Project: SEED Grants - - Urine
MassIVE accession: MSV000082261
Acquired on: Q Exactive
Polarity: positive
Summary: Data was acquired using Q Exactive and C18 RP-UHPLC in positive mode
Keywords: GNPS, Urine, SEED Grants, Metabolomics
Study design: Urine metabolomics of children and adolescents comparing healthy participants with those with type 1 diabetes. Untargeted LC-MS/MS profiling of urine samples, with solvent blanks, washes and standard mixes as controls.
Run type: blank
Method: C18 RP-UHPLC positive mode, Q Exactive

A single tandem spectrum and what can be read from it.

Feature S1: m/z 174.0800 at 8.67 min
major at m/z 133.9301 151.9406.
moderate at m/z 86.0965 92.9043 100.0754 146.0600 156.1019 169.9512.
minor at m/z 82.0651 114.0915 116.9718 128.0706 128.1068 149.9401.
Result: Fragments with one fitting formula: 86.0965 C5H12N+, 82.0651 C5H8N+. Formula: undetermined. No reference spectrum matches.
